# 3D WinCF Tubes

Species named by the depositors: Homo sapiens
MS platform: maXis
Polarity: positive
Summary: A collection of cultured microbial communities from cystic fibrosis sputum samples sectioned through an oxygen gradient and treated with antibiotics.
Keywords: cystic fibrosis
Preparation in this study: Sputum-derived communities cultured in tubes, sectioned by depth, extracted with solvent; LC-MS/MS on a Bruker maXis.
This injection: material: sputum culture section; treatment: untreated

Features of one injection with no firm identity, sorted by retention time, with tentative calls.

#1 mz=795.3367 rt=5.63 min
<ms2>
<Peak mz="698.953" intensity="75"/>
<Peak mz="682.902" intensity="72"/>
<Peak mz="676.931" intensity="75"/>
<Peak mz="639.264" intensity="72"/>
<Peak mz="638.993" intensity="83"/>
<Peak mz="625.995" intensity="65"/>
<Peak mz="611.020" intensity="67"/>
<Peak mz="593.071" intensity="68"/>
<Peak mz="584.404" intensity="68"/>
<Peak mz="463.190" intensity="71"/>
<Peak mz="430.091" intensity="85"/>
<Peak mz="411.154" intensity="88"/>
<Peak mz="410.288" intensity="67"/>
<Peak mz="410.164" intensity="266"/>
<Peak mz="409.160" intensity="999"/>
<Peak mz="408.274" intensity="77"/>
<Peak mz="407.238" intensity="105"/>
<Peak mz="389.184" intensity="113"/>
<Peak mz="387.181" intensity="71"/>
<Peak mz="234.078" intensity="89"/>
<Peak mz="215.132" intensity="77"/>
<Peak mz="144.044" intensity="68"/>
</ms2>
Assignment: Ion formula probably C44H52NaO12+. Another ion of the same compound would help confirm this. (p = 0.70)

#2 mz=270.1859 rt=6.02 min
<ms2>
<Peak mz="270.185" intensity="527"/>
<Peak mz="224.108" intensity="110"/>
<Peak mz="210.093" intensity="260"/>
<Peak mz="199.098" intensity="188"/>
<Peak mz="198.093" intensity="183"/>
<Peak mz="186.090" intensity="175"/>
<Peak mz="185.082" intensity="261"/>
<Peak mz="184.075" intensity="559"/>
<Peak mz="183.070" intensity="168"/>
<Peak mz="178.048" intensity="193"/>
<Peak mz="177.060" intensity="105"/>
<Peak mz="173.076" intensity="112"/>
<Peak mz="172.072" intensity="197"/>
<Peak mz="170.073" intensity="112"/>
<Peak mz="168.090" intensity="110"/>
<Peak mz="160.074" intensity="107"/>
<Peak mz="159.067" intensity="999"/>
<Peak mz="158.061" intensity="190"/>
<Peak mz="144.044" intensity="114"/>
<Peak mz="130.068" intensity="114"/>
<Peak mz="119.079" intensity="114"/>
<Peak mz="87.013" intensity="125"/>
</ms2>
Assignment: Candidate ion formulas, none certain: C18H24NO+, score 0.66. Top candidate: [M+H]+ of C18H23NO. If C18H24NO+: fragments: 186.090 C12H12NO+, 144.044 C9H6NO+.

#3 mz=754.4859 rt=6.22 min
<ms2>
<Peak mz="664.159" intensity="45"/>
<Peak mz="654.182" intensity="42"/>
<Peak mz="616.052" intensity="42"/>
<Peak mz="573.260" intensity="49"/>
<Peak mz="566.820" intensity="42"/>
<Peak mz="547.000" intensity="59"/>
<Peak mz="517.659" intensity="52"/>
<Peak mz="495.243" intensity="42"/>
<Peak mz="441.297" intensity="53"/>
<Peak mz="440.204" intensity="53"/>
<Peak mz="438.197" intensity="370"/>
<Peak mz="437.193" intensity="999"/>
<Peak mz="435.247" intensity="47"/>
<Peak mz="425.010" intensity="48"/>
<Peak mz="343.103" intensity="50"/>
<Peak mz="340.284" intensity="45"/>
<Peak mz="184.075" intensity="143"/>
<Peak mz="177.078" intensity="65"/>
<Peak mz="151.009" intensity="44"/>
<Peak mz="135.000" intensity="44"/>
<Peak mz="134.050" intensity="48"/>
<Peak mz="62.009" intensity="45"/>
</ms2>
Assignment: Candidate ion formulas, none certain: C37H73NO12P+, score 0.13.

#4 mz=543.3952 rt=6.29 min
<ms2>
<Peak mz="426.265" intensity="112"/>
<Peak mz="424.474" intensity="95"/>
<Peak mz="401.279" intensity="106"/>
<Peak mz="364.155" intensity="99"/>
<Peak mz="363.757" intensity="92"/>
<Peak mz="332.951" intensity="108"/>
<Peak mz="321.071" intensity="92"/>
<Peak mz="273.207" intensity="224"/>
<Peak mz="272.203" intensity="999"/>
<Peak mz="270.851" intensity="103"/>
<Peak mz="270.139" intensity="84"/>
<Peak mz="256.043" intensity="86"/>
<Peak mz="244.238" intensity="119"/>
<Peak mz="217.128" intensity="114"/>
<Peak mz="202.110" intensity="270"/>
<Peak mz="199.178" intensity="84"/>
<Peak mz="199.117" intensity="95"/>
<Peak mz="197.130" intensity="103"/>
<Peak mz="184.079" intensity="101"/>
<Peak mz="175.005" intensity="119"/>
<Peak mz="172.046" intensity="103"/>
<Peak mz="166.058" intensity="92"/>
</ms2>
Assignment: Ion formula probably C36H51N2O2+. A better scan would help confirm this.

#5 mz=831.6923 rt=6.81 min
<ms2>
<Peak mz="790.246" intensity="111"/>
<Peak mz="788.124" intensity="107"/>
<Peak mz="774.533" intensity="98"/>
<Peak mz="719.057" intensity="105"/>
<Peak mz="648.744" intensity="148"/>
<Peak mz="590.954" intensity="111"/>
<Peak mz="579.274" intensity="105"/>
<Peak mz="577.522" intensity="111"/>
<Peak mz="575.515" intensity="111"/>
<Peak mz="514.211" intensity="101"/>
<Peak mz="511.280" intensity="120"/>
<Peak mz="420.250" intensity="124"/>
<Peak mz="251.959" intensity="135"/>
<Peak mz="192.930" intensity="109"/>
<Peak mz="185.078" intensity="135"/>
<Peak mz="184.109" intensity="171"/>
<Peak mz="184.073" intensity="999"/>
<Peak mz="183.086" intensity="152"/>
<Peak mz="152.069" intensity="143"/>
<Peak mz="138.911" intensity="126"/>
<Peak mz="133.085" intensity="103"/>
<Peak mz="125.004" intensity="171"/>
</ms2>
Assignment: Ion formula probably C47H96N2O7P+. A better scan would help confirm this. (p = 0.72)

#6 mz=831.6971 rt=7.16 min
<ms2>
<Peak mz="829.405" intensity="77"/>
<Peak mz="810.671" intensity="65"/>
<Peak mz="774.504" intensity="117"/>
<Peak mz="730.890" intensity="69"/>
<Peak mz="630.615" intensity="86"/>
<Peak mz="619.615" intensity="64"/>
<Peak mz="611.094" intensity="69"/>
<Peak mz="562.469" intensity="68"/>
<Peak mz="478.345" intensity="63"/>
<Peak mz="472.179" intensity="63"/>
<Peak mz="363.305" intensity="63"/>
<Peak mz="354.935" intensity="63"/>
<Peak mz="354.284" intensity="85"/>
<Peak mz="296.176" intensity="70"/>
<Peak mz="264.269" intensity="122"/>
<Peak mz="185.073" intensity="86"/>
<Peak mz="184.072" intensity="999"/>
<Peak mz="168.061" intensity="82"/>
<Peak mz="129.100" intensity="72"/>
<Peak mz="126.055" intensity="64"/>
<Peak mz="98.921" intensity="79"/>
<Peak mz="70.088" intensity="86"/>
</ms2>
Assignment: Tentatively the lipid SM 42:0;O4 (C47H97N2O8P, [M+H-H2O]+). (p = 0.57)

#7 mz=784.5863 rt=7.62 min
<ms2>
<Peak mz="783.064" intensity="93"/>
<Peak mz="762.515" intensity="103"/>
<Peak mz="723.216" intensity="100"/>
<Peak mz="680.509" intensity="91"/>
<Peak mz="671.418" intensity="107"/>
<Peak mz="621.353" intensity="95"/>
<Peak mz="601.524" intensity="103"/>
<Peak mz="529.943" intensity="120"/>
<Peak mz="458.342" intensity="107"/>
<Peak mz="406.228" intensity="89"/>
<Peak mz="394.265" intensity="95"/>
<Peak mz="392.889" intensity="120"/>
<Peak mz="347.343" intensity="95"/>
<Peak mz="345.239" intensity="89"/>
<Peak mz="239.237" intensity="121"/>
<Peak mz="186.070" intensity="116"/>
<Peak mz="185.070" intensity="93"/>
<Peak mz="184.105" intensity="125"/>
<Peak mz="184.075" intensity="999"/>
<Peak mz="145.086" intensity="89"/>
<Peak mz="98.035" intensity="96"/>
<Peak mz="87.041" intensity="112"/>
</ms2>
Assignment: Peaks explained: 345.239 C22H33O3+, 239.237 C16H31O+, 145.086 C7H13O3+. Likely the lipid PC 36:3 (C44H82NO8P, [M+H]+). (p = 0.74)

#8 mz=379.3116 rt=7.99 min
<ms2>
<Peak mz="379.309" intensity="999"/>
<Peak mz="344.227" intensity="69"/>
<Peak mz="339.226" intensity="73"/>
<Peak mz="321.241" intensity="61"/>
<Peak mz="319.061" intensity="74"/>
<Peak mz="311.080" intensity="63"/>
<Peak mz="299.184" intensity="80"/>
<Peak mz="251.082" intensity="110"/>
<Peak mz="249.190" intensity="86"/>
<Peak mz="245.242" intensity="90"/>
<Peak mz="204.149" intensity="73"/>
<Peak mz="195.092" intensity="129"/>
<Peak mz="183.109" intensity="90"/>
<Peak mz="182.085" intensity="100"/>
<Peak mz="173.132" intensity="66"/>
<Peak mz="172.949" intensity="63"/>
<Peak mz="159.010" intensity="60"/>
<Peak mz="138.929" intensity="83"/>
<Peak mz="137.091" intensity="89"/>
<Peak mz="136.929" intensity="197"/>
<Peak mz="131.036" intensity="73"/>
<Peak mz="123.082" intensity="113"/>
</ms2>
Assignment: Ion formula probably C24H40N2Na+. A better scan would help confirm this.

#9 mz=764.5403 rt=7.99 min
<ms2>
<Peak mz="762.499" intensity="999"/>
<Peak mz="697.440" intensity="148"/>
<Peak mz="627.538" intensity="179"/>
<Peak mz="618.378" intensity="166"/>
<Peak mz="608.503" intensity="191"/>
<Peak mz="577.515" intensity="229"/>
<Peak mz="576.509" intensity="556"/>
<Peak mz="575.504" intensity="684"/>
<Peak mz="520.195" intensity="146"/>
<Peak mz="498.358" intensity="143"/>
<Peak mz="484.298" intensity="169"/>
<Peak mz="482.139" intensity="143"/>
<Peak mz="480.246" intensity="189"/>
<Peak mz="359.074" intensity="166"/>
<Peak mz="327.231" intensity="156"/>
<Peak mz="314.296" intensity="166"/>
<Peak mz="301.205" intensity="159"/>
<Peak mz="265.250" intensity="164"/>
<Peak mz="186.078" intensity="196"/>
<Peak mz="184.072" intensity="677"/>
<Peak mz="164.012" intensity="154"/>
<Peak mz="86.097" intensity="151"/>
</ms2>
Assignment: Ion formula probably C40H79NO10P+. (p = 0.74)

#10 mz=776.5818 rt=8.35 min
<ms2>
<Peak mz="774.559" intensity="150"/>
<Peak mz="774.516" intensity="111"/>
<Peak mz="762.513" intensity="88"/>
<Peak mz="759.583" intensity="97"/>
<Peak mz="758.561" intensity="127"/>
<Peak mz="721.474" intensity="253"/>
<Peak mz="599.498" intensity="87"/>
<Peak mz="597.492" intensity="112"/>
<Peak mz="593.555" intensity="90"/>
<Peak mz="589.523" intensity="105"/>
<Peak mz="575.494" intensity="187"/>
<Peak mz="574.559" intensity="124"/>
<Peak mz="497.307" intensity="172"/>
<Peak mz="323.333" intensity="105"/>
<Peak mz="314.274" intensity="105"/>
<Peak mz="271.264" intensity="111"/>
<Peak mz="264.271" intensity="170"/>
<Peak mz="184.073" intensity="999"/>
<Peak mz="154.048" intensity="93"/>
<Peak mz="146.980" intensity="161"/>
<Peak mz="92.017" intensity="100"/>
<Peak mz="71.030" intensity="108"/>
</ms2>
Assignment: Tentatively the lipid PC 34:1;O (C42H82NO9P, [M+H]+). A better scan would help confirm this. (p = 0.53)

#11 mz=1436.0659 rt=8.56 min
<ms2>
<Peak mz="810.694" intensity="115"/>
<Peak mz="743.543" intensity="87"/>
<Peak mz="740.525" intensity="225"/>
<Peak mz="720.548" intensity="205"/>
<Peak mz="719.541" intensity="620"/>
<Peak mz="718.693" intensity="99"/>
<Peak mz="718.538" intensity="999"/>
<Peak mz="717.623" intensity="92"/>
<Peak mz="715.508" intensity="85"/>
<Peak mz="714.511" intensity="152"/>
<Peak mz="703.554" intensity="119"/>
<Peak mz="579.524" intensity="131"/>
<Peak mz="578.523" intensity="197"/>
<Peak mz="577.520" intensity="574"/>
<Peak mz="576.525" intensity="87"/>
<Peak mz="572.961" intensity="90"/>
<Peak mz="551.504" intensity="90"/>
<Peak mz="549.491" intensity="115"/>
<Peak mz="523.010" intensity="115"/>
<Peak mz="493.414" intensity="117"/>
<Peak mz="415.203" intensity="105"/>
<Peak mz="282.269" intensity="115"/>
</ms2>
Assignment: Composition C78H153N2O16P2+; not identified further. Another ion of the same compound would help confirm this. Much of the strong signal is not assigned to this ion.

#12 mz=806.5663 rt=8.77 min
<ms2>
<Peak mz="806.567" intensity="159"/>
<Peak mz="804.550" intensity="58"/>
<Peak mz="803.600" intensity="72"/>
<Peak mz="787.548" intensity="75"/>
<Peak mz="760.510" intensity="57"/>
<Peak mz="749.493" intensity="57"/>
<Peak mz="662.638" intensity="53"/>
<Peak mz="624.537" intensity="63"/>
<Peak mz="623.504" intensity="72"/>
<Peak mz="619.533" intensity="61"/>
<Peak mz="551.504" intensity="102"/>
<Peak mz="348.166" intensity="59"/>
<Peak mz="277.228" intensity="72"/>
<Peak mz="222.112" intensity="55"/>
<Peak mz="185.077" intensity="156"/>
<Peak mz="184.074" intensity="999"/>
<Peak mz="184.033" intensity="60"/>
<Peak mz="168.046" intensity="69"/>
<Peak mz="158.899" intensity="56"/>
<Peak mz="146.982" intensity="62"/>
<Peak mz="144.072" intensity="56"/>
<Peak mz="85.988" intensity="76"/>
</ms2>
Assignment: Likely formula C46H80NO8P ([M+H]+, ion C46H81NO8P+). Class: Glycerophospholipids. (p = 0.74)

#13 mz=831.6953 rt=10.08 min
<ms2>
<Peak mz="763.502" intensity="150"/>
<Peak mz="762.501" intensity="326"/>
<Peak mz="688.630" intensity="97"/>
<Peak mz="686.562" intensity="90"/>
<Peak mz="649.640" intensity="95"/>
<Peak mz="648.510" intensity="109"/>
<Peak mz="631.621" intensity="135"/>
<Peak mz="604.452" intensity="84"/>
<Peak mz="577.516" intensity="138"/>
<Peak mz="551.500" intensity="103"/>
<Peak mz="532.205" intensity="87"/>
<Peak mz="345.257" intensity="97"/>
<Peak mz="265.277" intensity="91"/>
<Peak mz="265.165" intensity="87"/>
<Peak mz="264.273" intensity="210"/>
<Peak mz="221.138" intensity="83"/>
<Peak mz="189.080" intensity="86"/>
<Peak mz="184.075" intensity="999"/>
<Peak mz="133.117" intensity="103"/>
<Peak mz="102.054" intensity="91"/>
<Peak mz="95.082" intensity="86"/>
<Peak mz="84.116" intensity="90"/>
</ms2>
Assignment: Ion formula probably C47H96N2O7P+.

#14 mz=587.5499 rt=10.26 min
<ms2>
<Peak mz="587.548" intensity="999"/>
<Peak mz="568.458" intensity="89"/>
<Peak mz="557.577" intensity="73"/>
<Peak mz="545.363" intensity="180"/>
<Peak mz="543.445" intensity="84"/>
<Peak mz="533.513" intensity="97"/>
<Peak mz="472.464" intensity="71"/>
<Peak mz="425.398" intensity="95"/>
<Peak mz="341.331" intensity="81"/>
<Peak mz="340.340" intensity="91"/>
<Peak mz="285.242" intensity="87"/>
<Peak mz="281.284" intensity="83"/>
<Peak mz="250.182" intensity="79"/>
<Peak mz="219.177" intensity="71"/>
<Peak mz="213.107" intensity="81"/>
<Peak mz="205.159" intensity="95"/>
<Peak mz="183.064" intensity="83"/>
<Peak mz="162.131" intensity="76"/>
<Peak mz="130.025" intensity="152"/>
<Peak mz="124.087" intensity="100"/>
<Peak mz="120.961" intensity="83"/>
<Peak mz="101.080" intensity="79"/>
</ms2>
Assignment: Ion formula probably C36H72N2NaO2+. Another ion of the same compound would help confirm this.

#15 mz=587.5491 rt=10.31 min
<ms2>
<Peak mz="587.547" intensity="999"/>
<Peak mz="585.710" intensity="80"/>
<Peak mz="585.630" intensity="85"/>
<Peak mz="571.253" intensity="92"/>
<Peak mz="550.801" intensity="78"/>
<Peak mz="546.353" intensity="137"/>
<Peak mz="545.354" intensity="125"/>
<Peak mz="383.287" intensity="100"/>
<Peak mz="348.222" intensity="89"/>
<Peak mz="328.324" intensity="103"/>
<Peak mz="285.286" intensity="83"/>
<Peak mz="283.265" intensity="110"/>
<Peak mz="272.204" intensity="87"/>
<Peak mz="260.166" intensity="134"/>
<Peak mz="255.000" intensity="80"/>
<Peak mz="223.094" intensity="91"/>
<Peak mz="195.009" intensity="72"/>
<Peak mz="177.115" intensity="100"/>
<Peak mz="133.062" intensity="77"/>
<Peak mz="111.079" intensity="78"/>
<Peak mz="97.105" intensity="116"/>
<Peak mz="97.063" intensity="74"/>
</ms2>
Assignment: Composition C36H72N2NaO2+; not identified further. Another ion of the same compound would help confirm this.

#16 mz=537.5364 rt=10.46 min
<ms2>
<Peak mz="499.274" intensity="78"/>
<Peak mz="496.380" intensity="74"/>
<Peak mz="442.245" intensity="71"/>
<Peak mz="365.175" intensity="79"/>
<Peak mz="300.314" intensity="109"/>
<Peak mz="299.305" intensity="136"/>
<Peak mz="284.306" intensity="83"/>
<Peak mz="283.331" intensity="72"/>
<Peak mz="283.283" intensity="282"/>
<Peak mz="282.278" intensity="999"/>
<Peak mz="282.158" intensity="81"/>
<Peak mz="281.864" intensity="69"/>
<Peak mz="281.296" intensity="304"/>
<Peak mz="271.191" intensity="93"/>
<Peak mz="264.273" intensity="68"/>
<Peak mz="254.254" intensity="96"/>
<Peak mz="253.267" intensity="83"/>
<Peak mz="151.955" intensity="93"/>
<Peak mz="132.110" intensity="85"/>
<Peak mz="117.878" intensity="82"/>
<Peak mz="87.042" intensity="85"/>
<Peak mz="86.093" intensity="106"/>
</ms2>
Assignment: Likely formula C34H68N2O2 ([M+H]+, ion C34H69N2O2+). A better scan would help confirm this. (p = 0.70).
Candidates for C34H68N2O2 [M+H]+, with the chance of each: 24% N-[2-(hexadecanoylamino)ethyl]hexadecanamide, CCCCCCCCCCCCCCCC(=O)NCCNC(=O)CCCCCCCCCCCCCCC | 3% 2-hexyl-N-[2-(2-hexyldecanoylamino)ethyl]decanamide, CCCCCCCCC(CCCCCC)C(=O)NCCNC(=O)C(CCCCCC)CCCCCCCC | 73% not listed

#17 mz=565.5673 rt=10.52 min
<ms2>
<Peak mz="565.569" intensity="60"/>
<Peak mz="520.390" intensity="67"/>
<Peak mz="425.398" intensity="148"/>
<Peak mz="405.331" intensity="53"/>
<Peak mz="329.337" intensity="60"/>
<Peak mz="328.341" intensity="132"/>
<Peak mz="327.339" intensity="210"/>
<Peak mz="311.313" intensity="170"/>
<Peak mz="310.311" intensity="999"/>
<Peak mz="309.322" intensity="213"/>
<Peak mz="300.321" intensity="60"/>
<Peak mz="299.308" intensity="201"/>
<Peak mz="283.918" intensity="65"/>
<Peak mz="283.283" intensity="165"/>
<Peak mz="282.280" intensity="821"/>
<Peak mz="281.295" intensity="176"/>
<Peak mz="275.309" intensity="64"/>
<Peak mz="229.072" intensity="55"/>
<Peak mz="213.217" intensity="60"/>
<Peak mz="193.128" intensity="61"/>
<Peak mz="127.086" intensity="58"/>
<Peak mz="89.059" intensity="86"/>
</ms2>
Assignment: [M+H]+ of C36H72N2O2; probably N-[2-(hexadecanoylamino)ethyl]octadecanamide, CCCCCCCCCCCCCCCCCC(=O)NCCNC(=O)CCCCCCCCCCCCCCC or a near isomer. A better scan would help confirm this. (p = 0.73).
Candidates for C36H72N2O2 [M+H]+, with the chance of each: 73% N-[2-(hexadecanoylamino)ethyl]octadecanamide, CCCCCCCCCCCCCCCCCC(=O)NCCNC(=O)CCCCCCCCCCCCCCC | 27% not listed

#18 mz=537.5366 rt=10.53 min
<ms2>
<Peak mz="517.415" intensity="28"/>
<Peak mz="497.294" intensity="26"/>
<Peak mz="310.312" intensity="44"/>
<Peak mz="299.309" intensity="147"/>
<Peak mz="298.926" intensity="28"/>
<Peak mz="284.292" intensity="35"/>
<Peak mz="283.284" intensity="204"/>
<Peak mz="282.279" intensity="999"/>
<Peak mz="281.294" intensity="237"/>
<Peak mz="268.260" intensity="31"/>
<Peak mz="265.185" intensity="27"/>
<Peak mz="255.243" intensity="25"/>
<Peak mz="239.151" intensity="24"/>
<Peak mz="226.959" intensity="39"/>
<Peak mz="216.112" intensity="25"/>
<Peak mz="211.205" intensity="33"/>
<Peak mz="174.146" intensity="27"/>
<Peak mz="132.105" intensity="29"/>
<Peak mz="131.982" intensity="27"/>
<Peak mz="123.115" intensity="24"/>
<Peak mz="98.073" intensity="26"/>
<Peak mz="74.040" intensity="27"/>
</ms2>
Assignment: [M+H]+ of C34H68N2O2; a weak lead is N-[2-(hexadecanoylamino)ethyl]hexadecanamide, CCCCCCCCCCCCCCCC(=O)NCCNC(=O)CCCCCCCCCCCCCCC or something close to it. (p = 0.69).
Candidates for C34H68N2O2 [M+H]+, with the chance of each: 69% N-[2-(hexadecanoylamino)ethyl]hexadecanamide, CCCCCCCCCCCCCCCC(=O)NCCNC(=O)CCCCCCCCCCCCCCC | 31% not listed

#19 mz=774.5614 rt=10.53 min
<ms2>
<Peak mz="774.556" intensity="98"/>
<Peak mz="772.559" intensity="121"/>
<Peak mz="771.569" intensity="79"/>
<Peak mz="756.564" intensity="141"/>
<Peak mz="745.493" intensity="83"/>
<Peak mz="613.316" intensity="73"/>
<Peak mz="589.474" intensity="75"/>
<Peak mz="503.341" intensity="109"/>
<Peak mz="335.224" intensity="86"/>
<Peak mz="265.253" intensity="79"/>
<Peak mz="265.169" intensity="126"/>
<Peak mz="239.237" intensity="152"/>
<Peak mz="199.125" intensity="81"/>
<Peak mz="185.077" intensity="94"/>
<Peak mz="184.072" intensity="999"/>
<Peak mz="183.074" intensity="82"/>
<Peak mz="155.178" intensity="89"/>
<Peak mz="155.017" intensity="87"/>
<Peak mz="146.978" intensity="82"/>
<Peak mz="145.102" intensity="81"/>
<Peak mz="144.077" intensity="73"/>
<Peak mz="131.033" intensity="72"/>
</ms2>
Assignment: Tentatively the lipid PC 34:2;O (C42H80NO9P, [M+H]+). (p = 0.57)

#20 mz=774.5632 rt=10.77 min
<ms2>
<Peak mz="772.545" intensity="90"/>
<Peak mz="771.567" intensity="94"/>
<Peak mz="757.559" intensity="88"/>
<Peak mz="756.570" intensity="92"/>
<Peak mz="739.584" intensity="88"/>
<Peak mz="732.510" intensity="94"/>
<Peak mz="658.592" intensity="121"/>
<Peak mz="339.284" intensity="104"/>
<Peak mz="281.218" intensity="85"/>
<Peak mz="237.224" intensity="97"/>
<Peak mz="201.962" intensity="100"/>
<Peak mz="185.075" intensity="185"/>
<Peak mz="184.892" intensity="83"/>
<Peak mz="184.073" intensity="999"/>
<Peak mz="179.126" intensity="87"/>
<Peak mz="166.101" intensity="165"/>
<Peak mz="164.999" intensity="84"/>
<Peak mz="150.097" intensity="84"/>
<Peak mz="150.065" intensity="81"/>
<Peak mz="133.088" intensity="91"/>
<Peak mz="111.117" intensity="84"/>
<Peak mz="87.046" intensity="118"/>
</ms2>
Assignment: Likely formula C42H80NO9P ([M+H]+, ion C42H81NO9P+). (p = 0.74)

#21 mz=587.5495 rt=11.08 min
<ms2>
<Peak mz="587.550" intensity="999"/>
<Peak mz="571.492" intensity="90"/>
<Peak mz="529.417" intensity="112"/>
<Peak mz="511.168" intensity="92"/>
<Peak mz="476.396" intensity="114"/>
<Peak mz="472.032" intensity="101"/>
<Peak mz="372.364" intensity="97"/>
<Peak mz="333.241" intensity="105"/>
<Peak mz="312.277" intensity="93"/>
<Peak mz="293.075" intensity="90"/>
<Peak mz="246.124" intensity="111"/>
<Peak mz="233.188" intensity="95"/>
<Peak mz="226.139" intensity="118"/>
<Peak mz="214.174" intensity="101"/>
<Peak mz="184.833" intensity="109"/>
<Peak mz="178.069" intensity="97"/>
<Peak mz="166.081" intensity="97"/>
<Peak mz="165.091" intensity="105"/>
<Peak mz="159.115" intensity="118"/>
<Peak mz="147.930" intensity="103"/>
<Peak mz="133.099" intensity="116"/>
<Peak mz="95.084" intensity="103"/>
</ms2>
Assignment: Composition C36H72N2NaO2+; not identified further. Another ion of the same compound would help confirm this.

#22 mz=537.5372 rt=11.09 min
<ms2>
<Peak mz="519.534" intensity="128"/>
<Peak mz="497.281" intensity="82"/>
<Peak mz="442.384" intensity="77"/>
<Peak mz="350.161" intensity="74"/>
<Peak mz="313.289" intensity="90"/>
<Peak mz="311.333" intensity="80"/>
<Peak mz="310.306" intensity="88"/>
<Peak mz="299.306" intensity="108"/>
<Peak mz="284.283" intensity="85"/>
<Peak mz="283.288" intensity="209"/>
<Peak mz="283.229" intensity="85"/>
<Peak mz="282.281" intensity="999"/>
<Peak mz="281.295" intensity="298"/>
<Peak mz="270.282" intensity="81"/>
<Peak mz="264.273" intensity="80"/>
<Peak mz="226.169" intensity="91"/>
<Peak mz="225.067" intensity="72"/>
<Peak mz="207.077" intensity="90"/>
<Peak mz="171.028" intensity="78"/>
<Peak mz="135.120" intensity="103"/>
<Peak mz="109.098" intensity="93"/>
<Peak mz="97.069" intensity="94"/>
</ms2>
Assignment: Likely formula C34H68N2O2 ([M+H]+, ion C34H69N2O2+). A better scan would help confirm this. (p = 0.72).
Candidates for C34H68N2O2 [M+H]+, with the chance of each: 15% N-[2-(hexadecanoylamino)ethyl]hexadecanamide, CCCCCCCCCCCCCCCC(=O)NCCNC(=O)CCCCCCCCCCCCCCC | 85% not listed
